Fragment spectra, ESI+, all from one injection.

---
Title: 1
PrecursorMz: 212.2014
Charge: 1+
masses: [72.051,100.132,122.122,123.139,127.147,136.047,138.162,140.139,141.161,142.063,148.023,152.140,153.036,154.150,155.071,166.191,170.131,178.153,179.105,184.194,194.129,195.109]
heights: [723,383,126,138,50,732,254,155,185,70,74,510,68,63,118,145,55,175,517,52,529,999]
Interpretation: Tentative composition C13H26NO+. Much of the strong signal is not assigned to this ion. RT 902 s.

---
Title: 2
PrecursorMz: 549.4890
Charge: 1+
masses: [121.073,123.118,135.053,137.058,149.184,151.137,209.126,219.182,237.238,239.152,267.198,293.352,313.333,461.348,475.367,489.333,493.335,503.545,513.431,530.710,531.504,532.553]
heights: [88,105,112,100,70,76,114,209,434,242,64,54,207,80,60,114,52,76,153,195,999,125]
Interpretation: Ion formula C35H65O4+; adduct and structure open. This scan alone may not settle the call. Much of the strong signal is not assigned to this ion. RT 905 s.

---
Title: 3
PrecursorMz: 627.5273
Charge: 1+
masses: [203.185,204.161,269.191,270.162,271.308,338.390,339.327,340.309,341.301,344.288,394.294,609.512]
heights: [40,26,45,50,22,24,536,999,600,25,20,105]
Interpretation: Tentative composition C41H69O4+. What was isolated is the M+2 isotope of that ion. RT 932 s.

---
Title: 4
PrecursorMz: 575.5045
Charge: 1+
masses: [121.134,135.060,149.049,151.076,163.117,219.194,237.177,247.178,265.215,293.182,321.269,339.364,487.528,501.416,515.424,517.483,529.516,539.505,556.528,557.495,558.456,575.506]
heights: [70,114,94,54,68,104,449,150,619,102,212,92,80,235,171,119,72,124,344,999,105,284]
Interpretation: Tentative composition C37H67O4+. RT 896 s.

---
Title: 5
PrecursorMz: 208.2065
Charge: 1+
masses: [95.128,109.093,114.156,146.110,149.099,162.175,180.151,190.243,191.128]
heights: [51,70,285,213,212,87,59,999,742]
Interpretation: Tentative composition C14H26N+. Much of the strong signal is not assigned to this ion. RT 919 s.

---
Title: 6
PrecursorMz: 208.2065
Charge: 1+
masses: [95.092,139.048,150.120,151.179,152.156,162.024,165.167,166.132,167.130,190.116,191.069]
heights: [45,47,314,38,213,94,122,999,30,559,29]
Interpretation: Tentative composition C14H26N+. Much of the strong signal is not assigned to this ion. RT 929 s.

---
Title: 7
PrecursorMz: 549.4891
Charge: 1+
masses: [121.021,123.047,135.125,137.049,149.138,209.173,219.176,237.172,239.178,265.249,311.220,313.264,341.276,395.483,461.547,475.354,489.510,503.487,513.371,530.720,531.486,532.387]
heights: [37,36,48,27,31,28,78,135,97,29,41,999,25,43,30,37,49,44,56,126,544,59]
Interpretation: Tentative composition C35H65O4+. Much of the strong signal is not assigned to this ion. RT 915 s.

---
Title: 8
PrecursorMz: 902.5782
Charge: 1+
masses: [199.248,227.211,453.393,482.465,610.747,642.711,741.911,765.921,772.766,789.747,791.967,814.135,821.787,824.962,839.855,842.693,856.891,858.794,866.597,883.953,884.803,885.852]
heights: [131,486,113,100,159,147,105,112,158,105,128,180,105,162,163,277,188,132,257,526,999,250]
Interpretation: Tentative composition C47H85NO13P+. This scan alone may not settle the call. Much of the strong signal is not assigned to this ion. RT 928 s.

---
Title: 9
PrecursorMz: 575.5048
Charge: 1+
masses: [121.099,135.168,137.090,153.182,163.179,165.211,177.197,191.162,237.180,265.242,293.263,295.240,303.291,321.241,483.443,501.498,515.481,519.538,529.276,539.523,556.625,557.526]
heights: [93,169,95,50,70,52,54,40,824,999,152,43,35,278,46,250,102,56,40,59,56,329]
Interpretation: Tentative composition C37H67O4+. Much of the strong signal is not assigned to this ion. RT 905 s.

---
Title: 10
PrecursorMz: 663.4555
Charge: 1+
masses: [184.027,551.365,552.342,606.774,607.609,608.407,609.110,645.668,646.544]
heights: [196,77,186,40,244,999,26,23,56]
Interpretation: Ion formula C42H64O4P+; adduct and structure open. This scan alone may not settle the call. Much of the strong signal is not assigned to this ion. RT 906 s.

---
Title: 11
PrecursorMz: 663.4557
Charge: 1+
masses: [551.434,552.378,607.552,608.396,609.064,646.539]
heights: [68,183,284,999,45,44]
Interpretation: Ion formula C42H64O4P+; adduct and structure open. This scan alone may not settle the call. RT 927 s.

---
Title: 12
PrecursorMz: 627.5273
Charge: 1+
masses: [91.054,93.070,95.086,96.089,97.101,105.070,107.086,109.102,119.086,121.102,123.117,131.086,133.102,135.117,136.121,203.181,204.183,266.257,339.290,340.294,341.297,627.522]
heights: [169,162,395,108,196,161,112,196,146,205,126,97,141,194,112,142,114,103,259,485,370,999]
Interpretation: Fragments with one fitting formula: 135.117 C10H15+, 133.102 C10H13+, 131.086 C10H11+, 123.117 C9H15+, 121.102 C9H13+, 119.086 C9H11+, 109.102 C8H13+, 107.086 C8H11+, 105.070 C8H9+, 97.101 C7H13+, 95.086 C7H11+, 93.070 C7H9+, 91.054 C7H7+. Commonly read as 91.054 (benzyl or tropylium), though other structures fit. RT 931 s.

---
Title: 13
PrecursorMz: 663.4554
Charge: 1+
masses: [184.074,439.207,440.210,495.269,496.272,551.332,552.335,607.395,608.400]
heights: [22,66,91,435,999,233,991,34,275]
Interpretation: [M+H]+ of C42H63O4P, probably Tris(2,4-di-tert-butylphenyl)phosphate, CC(C)(C)c1ccc(OP(=O)(Oc2ccc(C(C)(C)C)cc2C(C)(C)C)Oc2ccc(C(C)(C)C)cc2C(C)(C)C)c(C(C)(C)C)c1. RT 896 s.

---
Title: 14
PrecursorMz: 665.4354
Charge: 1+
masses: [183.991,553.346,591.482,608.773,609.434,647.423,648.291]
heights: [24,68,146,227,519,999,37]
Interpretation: Formula candidates: C43H57N2O4+ (score 0.32, explains 54%). RT 914 s.

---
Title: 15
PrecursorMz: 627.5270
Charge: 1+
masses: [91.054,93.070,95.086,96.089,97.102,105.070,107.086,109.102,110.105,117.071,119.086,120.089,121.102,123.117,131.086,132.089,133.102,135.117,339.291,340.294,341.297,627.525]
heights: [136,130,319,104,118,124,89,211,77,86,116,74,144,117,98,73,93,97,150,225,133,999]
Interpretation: Fragments with one fitting formula: 135.117 C10H15+, 133.102 C10H13+, 131.086 C10H11+, 123.117 C9H15+, 121.102 C9H13+, 119.086 C9H11+, 117.071 C9H9+, 109.102 C8H13+, 107.086 C8H11+, 105.070 C8H9+, 97.102 C7H13+, 95.086 C7H11+, 93.070 C7H9+, 91.054 C7H7+. Commonly read as 91.054 (benzyl or tropylium), though other structures fit. RT 921 s.

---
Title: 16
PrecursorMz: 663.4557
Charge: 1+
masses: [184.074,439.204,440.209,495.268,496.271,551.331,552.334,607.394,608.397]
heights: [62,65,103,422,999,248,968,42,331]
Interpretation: [M+H]+ of C42H63O4P, probably Tris(2,4-di-tert-butylphenyl)phosphate, CC(C)(C)c1ccc(OP(=O)(Oc2ccc(C(C)(C)C)cc2C(C)(C)C)Oc2ccc(C(C)(C)C)cc2C(C)(C)C)c(C(C)(C)C)c1. RT 926 s.

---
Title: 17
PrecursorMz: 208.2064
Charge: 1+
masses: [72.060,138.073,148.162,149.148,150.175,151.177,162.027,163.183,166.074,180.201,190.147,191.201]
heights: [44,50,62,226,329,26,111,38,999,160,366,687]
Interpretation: Tentative composition C14H26N+. Much of the strong signal is not assigned to this ion. RT 909 s.

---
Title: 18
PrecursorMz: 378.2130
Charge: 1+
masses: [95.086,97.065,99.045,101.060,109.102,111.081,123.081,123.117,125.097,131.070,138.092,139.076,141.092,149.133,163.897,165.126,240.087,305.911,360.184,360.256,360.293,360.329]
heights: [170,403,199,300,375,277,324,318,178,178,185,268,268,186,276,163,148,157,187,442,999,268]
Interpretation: Tentative composition C17H32NO8+. This spectrum alone may not be enough to confirm it. RT 899 s.
Possible structures for C17H28O8 [M+NH4]+ (probability): C(OCC(COCC1CO1)(COCC1CO1)COCC1CO1)C1CO1: 0.11 | other: 0.89
Peak formulas, by exact mass: 149.133 C11H17+ | 141.092 C8H13O2+ | 139.076 C8H11O2+ | 131.070 C6H11O3+ | 125.097 C8H13O+ | 123.117 C9H15+ | 123.081 C8H11O+ | 111.081 C7H11O+ | 109.102 C8H13+ | 101.060 C5H9O2+ | 99.045 C5H7O2+ | 97.065 C6H9O+ | 95.086 C7H11+

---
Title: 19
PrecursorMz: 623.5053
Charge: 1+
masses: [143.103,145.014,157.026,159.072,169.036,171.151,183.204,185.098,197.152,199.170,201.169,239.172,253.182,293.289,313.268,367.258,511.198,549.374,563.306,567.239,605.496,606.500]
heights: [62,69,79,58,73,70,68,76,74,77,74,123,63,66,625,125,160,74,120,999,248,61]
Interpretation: Tentative composition C41H67O4+. Much of the strong signal is not assigned to this ion. RT 893 s.

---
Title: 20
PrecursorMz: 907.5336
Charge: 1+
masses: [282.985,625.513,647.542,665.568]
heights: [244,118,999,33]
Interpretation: Ion C47H81NaO13P+, likely [M+Na]+ of C47H81O13P; structure open. Class: Glycerophospholipids. This scan alone may not settle the call. RT 922 s.
Peak formulas, by exact mass: 282.985 C5H9NaO10P+

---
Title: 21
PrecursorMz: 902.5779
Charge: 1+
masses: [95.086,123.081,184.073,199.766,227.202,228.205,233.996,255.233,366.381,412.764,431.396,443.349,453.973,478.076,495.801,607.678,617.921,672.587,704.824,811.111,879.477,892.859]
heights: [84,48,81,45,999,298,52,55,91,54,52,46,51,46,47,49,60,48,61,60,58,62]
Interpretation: A weak lead: PI 38:5, C47H81O13P, [M+NH4]+. This scan alone may not settle the call. RT 918 s.
Peak formulas, by exact mass: 255.233 C16H31O2+ | 227.202 C14H27O2+ | 184.073 C5H15NO4P+ | 123.081 C8H11O+ | 95.086 C7H11+

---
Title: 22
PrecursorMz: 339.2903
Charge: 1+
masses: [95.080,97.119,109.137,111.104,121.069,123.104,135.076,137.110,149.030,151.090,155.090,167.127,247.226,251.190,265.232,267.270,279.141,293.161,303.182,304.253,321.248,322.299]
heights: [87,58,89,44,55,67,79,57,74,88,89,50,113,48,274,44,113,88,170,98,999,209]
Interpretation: Ion formula C21H39O3+; adduct and structure open. This scan alone may not settle the call. Much of the strong signal is not assigned to this ion. RT 894 s.

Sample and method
Organism: Homo sapiens
Mass spectrometer: LTQ Orbitrap Velos
Material: cells
Treatment: SARS-CoV-2 infection (USA-WA1/2020)
Time: 24 h
Strain: HEK293T-ACE2
Title: A global lipid map reveals host dependency factors conserved across SARS-CoV-2 variants
Accession: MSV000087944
